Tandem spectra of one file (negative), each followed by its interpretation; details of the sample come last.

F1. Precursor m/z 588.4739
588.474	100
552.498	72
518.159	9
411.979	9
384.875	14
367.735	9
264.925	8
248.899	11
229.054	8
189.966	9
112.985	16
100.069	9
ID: Precursor loses HCl to 552.498. Tentative formulas, best first: C34H67ClNO4- (score 0.20, explains 28%). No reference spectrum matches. RT 7.3 min. Collision energy 35.

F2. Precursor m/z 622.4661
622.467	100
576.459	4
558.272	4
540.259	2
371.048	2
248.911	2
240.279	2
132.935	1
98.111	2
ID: Ion formula probably C36H64NO7-. RT 7.1 min. Collision energy 35.

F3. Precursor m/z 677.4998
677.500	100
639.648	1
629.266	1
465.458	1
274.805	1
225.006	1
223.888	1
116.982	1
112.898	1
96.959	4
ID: Likely inorganic or metal-containing ion. (p = 0.65). RT 7.2 min. Collision energy 35.

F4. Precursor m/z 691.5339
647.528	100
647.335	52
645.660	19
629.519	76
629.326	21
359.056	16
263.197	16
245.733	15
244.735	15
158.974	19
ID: Likely inorganic or metal-containing ion. (p = 0.80). RT 7.2 min. Collision energy 35.

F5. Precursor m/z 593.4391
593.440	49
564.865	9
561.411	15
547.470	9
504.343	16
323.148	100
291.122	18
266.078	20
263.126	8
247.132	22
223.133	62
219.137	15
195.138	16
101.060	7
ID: Likely formula C35H62O7 ([M-H]-, ion C35H61O7-). (p = 0.73). RT 6.9 min. Collision energy 35.
Peaks: 101.060 = C5H9O2-; 195.138 = C12H19O2-; 219.137 = C14H19O2-; 223.133 = C13H19O3-; 247.132 = C15H19O3-; 263.126 = C15H19O4-; 291.122 = C16H19O5-; 323.148 = C17H23O6-; 561.411 = C34H57O6- loss of CH4O; 593.440 = C35H61O7- precursor

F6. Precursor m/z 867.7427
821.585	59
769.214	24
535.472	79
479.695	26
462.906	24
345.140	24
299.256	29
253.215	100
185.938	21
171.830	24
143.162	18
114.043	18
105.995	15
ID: Ion formula probably C56H99O6-. RT 6.9 min. Collision energy 35.

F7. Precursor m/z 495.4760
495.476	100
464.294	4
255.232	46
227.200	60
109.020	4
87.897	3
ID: Likely formula C32H64O3 ([M-H]-, ion C32H63O3-). Likely class: Fatty Acyls. This scan alone may not settle the call. (p = 0.86). RT 7.3 min. Collision energy 35.
Ranked candidates for C32H64O3 [M-H]-: 12-hydroxyoctadecyl tetradecanoate, CCCCCCCCCCCCCC(=O)OCCCCCCCCCCCC(O)CCCCCC 0.05; 7-hydroxyoctadecyl tetradecanoate, CCCCCCCCCCCCCC(=O)OCCCCCCC(O)CCCCCCCCCCC 0.03; none of these 0.92
Peaks: 227.200 = C14H27O2-; 255.232 = C16H31O2-; 495.476 = C32H63O3- precursor

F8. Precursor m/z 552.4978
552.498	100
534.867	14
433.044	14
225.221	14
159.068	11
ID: Ion formula C34H66NO4-; adduct and structure open. This ion alone may not settle the call. RT 7.3 min. Collision energy 35.

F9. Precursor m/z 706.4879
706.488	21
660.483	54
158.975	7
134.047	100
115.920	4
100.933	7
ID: Ion formula probably C41H64N5O5-. (p = 0.71). RT 7.2 min. Collision energy 35.
Peaks: 660.483 = C40H62N5O3- loss of CH2O2; 706.488 = C41H64N5O5- precursor

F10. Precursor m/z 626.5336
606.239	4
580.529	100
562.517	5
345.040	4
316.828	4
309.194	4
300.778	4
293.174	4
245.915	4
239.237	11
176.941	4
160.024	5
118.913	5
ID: Ion formula probably C37H72NO6-. (p = 0.74). RT 7.4 min. Collision energy 35.
Peaks: 160.024 = C5H6NO5-; 239.237 = C16H31O-; 293.174 = C17H25O4-; 562.517 = C36H68NO3- loss of CH2O2 + H2O; 580.529 = C36H70NO4- loss of CH2O2

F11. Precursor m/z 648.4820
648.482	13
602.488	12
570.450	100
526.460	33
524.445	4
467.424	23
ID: Tentative formulas, best first: C38H66NO7- (score 0.67, explains 71%). If right, neutral C38H67NO7, [M-H]-. If C38H66NO7-: peaks explained: 570.450 C36H60NO4-, 526.460 C35H60NO2-, 524.445 C35H58NO2-, 467.424 C33H55O-. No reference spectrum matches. RT 7.3 min. Collision energy 35.

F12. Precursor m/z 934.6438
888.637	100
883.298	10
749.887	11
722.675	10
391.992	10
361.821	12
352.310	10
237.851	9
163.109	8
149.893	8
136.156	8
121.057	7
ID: Ion formula probably C53H93NO10P-. This scan alone may not settle the call. (p = 0.73). RT 7.3 min. Collision energy 35.
Peaks: 888.637 = C52H91NO8P- loss of CH2O2

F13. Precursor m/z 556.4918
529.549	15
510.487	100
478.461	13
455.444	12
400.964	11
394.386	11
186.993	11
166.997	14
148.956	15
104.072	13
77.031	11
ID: Ion formula probably C33H66NO5-. (p = 0.59). RT 7.1 min. Collision energy 35.
Peaks: 104.072 = C4H10NO2-; 455.444 = C29H59O3-; 478.461 = C31H60NO2- loss of C2H6O3; 510.487 = C32H64NO3- loss of CH2O2

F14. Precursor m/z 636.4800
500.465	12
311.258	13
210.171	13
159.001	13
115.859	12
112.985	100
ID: Ion formula probably C35H67NNaO7-. This ion alone may not settle the call. (p = 0.86). RT 7.3 min. Collision energy 35.
Peaks: 112.985 = C2H2NaO4-; 500.465 = C30H62NO4-

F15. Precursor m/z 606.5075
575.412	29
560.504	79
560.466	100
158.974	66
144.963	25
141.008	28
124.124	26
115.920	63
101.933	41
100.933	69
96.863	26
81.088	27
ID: Ion formula probably C37H68NO5-. Much of the strong signal is not assigned to this ion. The spectrum may be mixed. RT 7.0 min. Collision energy 35.

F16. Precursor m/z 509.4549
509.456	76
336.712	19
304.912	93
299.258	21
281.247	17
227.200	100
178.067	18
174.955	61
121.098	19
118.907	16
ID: Likely formula C32H62O4 ([M-H]-, ion C32H61O4-). Much of the strong signal is not assigned to this ion. The spectrum may be mixed. RT 6.9 min. Collision energy 35.

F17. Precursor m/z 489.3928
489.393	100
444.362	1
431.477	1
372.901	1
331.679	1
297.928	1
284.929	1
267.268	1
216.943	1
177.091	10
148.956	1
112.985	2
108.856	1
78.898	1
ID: Ion formula probably C31H53O4-. This scan alone may not settle the call. (p = 0.81). RT 7.3 min. Collision energy 35.
Peaks: 177.091 = C11H13O2-; 267.268 = C18H35O-; 489.393 = C31H53O4- precursor

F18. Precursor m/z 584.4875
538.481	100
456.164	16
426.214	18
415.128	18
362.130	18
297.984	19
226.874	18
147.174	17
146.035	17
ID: Ion formula probably C34H66NO6-. Much of the strong signal is not assigned to this ion. RT 6.9 min. Collision energy 35.

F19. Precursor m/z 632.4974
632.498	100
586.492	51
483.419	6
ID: Precursor loses CH2O2 to 586.492. Tentative formulas, best first: C37H66N3O5- (score 0.32, explains 80%). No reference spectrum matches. RT 7.1 min. Collision energy 35.

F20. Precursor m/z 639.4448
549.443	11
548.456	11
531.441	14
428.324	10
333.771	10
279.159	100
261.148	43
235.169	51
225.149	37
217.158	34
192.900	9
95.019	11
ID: Ion formula probably C36H63O9-. (p = 0.81). RT 6.9 min. Collision energy 35.
Peaks: 217.158 = C15H21O-; 225.149 = C13H21O3-; 235.169 = C15H23O2-; 261.148 = C16H21O3-; 279.159 = C16H23O4-; 531.441 = C34H59O4-

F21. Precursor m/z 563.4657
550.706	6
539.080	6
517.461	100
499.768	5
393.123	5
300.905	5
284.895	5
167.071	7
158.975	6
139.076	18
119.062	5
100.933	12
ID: Precursor loses CH2O2 to 517.461. Tentative formulas, best first: C35H63O5- (score 0.67, explains 43%); C30H63N2O7- (score 0.23, explains 49%). If C35H63O5-: peaks explained: 517.461 C34H61O3-, 167.071 C9H11O3-, 139.076 C8H11O2-. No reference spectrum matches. The spectrum may be mixed. RT 6.9 min. Collision energy 35.

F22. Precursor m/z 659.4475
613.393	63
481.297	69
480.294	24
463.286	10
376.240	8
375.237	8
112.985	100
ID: Ion formula C37H64NaO8-; adduct and structure open. This ion alone may not settle the call. Much of the strong signal is not assigned to this ion. RT 7.2 min. Collision energy 35.

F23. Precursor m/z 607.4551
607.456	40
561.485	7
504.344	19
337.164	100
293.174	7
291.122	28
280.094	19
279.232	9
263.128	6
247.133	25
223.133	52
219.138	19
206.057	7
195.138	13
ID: Likely formula C36H64O7 ([M-H]-, ion C36H63O7-). (p = 0.87). RT 7.3 min. Collision energy 35.
Peaks: 195.138 = C12H19O2-; 219.138 = C14H19O2-; 223.133 = C13H19O3-; 247.133 = C15H19O3-; 263.128 = C15H19O4-; 279.232 = C18H31O2-; 291.122 = C16H19O5-; 293.174 = C17H25O4-; 337.164 = C18H25O6-; 607.456 = C36H63O7- precursor

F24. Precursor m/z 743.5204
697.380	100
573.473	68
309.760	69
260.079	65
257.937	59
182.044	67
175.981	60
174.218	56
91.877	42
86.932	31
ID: Ion formula probably C42H76ClO8-. This ion alone may not settle the call. Much of the strong signal is not assigned to this ion. RT 7.5 min. Collision energy 35.

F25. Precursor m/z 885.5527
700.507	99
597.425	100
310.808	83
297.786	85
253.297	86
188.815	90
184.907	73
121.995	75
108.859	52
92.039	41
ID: Ion formula probably C47H82O13P-. This scan alone may not settle the call. Much of the strong signal is not assigned to this ion. RT 6.9 min. Collision energy 35.

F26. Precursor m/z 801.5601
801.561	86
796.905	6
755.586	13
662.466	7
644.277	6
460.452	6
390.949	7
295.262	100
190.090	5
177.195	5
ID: Ion formula probably C44H82O10P-. This scan alone may not settle the call. (p = 0.69). RT 7.4 min. Collision energy 35.
Peaks: 295.262 = C19H35O2-; 801.561 = C44H82O10P- precursor

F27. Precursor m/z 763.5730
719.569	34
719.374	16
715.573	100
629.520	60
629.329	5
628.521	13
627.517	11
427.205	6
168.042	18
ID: Ion formula probably C45H79O9-. This ion alone may not settle the call. RT 7.4 min. Collision energy 35.

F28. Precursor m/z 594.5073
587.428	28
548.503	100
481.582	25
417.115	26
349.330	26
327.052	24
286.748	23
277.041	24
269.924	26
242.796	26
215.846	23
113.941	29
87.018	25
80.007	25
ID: Ion formula probably C36H68NO5-. Much of the strong signal is not assigned to this ion. RT 7.4 min. Collision energy 35.

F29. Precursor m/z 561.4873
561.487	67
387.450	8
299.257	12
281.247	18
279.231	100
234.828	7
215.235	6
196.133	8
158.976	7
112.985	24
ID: Likely formula C36H66O4 ([M-H]-, ion C36H65O4-). This scan alone may not settle the call. (p = 0.73). RT 7.0 min. Collision energy 35.
Ranked candidates for C36H66O4 [M-H]-: 12-[(9Z,12Z)-octadeca-9,12-dienoyl]oxyoctadecanoic acid, CCCCCC=CCC=CCCCCCCCC(=O)OC(CCCCCC)CCCCCCCCCCC(=O)O 0.13; 17-[(9Z,12Z)-octadeca-9,12-dienoyl]oxyoctadecanoic acid, CCCCCC=CCC=CCCCCCCCC(=O)OC(C)CCCCCCCCCCCCCCCC(=O)O 0.10; 13-[(9Z,12Z)-octadeca-9,12-dienoyl]oxyoctadecanoic acid, CCCCCC=CCC=CCCCCCCCC(=O)OC(CCCCC)CCCCCCCCCCCC(=O)O 0.07; 11-[(9Z,12Z)-octadeca-9,12-dienoyl]oxyoctadecanoic acid, CCCCCC=CCC=CCCCCCCCC(=O)OC(CCCCCCC)CCCCCCCCCC(=O)O 0.06; 6-[(9Z,12Z)-octadeca-9,12-dienoyl]oxyoctadecanoic acid, CCCCCC=CCC=CCCCCCCCC(=O)OC(CCCCCCCCCCCC)CCCCC(=O)O 0.06; none of these 0.58
Peaks: 279.231 = C18H31O2-; 281.247 = C18H33O2-; 299.257 = C18H35O3-; 561.487 = C36H65O4- precursor

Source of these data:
Sample origin: Homo sapiens
Mass spectrometer: Obitrap ID-X Tribrid
Clinical group: deceased body donor
Method: HILIC, negative ESI, metabolomics
Time: 834 days post-mortem
Decomposition stage: Skeletonised
Material: tibial bone
Study: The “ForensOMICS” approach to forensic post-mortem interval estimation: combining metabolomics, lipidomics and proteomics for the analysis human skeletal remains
